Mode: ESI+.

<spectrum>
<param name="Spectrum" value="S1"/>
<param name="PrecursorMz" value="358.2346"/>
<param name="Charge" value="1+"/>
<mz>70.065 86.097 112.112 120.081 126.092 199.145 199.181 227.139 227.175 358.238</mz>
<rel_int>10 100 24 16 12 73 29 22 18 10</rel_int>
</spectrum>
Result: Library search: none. No formula scored well. By mass alone: 126.092 C7H12NO+, 120.081 C8H10N+, 112.112 C7H14N+, 86.097 C5H12N+, 70.065 C4H8N+. Possible markers: 120.081 (phenylalanine immonium), 86.097 (leucine or isoleucine immonium). Elutes at 2.8 min.

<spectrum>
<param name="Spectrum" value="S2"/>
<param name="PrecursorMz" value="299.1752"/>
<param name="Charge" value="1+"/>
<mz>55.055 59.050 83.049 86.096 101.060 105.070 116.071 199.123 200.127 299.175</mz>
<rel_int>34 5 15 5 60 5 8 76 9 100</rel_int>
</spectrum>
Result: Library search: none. Formula candidates: C18H23N2O2+ 0.73. Top candidate: [M+H]+ of C18H22N2O2. Assuming C18H23N2O2+: fragment formulas: 199.123 C13H15N2+, 116.071 C5H10NO2+, 105.070 C8H9+, 101.060 C5H9O2+, 86.096 C5H12N+, 83.049 C5H7O+, 59.050 C3H7O+, 55.055 C4H7+. Elutes at 2.9 min.

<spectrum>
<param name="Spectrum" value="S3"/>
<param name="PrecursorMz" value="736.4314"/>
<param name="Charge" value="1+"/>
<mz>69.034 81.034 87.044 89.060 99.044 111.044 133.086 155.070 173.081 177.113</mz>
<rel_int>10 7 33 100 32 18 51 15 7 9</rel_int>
<annotation>"C4H5O+" "C5H5O+" "C4H7O2+" "C4H9O2+" "C5H7O2+" "C6H7O2+" "C6H13O3+" "C8H11O3+" "C8H13O4+" "C8H17O4+"</annotation>
</spectrum>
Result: C32H66NO17+; most likely C32H62O17 as [M+NH4]+. No structure assigned. Elutes at 2.9 min.
Chance of each structure for C32H62O17 [M+NH4]+: 12% OCCOCCOCCOCCOCCOCCOCCOC1COC2C(OCCOCCOCCOCCOCCOCCO)COC12 (in silico); 88% not listed

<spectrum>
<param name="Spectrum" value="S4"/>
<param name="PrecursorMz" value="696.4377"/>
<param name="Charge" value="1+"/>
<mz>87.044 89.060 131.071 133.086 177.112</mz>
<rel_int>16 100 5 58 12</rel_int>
<annotation>"C4H7O2+" "C4H9O2+" "C6H11O3+" "C6H13O3+" "C8H17O4+"</annotation>
</spectrum>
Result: Likely HO-PEG15-OH, OCCOCCOCCOCCOCCOCCOCCOCCOCCOCCOCCOCCOCCOCCOCCO (C30H62O16, [M+NH4]+). Class: Organooxygen compounds. Elutes at 2.9 min.
Chance of each structure for C30H62O16 [M+NH4]+: 89% HO-PEG15-OH, OCCOCCOCCOCCOCCOCCOCCOCCOCCOCCOCCOCCOCCOCCOCCO; 11% not listed

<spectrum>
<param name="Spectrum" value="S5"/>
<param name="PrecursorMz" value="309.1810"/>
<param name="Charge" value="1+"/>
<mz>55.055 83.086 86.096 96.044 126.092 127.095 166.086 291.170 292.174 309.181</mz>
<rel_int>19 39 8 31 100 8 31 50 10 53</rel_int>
<annotation>"C4H7+" "C6H11+" "C5H12N+" "C5H6NO+" "C7H12NO+ (C9H13NO3 lost)" "" "C9H12NO2+ (C7H13NO2 lost)" "C16H23N2O3+ (H2O lost)" "" "C16H25N2O4+ precursor"</annotation>
</spectrum>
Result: Composition C16H25N2O4+; not identified further. A better scan would help confirm this. Elutes at 2.9 min.

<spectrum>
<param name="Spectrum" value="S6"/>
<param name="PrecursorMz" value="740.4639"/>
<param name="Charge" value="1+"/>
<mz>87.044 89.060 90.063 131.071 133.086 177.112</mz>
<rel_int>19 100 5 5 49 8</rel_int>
<annotation>"C4H7O2+" "C4H9O2+" "" "C6H11O3+" "C6H13O3+" "C8H17O4+"</annotation>
</spectrum>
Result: Likely HO-PEG16-OH, OCCOCCOCCOCCOCCOCCOCCOCCOCCOCCOCCOCCOCCOCCOCCOCCO (C32H66O17, [M+NH4]+). Class: Organooxygen compounds. Elutes at 2.9 min.
Chance of each structure for C32H66O17 [M+NH4]+: 84% HO-PEG16-OH, OCCOCCOCCOCCOCCOCCOCCOCCOCCOCCOCCOCCOCCOCCOCCOCCO; 16% not listed

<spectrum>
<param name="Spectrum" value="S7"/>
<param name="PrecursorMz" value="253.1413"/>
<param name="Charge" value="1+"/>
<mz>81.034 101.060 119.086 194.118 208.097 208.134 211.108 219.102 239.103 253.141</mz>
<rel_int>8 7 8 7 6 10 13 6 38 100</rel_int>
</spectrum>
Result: Best ion formula, uncertain: C12H22NaO4+. The call may need more than this one scan. Elutes at 2.9 min.

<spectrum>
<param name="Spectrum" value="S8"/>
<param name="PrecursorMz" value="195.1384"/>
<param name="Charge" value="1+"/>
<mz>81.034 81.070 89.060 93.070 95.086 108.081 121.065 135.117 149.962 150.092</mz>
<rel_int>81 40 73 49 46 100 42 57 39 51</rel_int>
<annotation>"C5H5O+ (C7H14O lost)" "C6H9+ (C6H10O2 lost)" "" "C7H9+ (C5H10O2 lost)" "C7H11+ (C5H8O2 lost)" "" "C8H9O+ (C4H10O lost)" "C10H15+ (C2H4O2 lost)" "" ""</annotation>
</spectrum>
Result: C12H19O2+; most likely C12H18O2 as [M+H]+. No structure assigned. Elutes at 3.0 min.

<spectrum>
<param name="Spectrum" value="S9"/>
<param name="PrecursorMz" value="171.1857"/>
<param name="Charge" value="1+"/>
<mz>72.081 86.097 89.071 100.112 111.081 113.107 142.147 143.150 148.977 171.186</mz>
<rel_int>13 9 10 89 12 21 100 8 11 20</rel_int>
<annotation>"C4H10N+ (C6H13N lost)" "C5H12N+ (C5H11N lost)" "" "C6H14N+ (C4H9N lost)" "" "C6H13N2+ (C4H10 lost)" "" "" "" "C10H23N2+ precursor"</annotation>
</spectrum>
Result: C10H23N2+; most likely C10H22N2 as [M+H]+. No structure assigned. Elutes at 3.0 min.
Chance of each structure for C10H22N2 [M+H]+: 15% N,N,N',N'-tetraethylethene-1,2-diamine, CCN(C=CN(CC)CC)CC; 85% not listed

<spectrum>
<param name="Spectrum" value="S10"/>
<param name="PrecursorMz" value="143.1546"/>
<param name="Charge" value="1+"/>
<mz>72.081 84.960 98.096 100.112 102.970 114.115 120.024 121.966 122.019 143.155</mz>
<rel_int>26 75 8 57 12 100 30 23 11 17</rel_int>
<annotation>"C4H10N+ (C4H9N lost)" "" "C6H12N+ (C2H7N lost)" "C6H14N+ (C2H5N lost)" "" "" "" "" "" "C8H19N2+ precursor"</annotation>
</spectrum>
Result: C8H19N2+; most likely C8H18N2 as [M+H]+. No structure assigned. Elutes at 3.0 min.

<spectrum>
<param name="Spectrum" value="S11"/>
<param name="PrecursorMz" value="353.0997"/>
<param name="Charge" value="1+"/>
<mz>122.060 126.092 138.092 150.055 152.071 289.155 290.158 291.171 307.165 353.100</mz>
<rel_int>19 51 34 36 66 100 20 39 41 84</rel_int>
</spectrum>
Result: Composition C18H18NaO6+; not identified further. This ion alone may not settle the call. Some main peaks are unassigned, so the spectrum may be mixed. Elutes at 3.0 min.

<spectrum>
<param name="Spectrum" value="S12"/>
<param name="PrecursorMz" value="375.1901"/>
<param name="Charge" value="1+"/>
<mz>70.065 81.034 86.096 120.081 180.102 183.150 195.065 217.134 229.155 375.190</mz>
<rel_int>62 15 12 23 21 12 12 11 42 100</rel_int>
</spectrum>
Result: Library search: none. No formula scored well. By mass alone: 120.081 C8H10N+, 86.096 C5H12N+, 81.034 C5H5O+, 70.065 C4H8N+. Possible markers: 120.081 (phenylalanine immonium), 86.096 (leucine or isoleucine immonium), 70.065 (proline immonium). Elutes at 3.0 min.

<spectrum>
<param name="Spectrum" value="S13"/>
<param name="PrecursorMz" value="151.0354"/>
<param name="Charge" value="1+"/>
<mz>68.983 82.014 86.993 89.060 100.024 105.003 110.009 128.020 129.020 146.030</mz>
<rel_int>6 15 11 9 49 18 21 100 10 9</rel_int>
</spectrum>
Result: Likely magnesium adduct ion: MgC5H7N2O2+. Elutes at 3.0 min.

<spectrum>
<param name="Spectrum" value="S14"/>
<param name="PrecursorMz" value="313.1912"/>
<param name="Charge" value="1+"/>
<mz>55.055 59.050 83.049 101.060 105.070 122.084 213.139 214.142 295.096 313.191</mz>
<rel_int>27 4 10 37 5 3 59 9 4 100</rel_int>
<annotation>"C4H7+" "C3H7O+" "C5H7O+" "C5H9O2+" "C8H9+" "" "C14H17N2+ (C5H8O2 lost)" "" "" "C19H25N2O2+ precursor"</annotation>
</spectrum>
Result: Best ion formula, uncertain: C19H25N2O2+. Elutes at 3.1 min.

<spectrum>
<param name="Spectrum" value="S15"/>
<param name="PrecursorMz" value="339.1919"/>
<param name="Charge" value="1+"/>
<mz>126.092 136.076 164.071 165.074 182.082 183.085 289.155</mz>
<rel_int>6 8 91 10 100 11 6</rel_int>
<annotation>"C7H12NO+" "C8H10NO+" "C9H10NO2+ (C8H17NO3 lost)" "" "C9H12NO3+ (C8H15NO2 lost)" "" "C16H21N2O3+ (CH6O2 lost)"</annotation>
</spectrum>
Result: Best ion formula, uncertain: C17H27N2O5+. This ion alone may not settle the call. Elutes at 3.1 min.
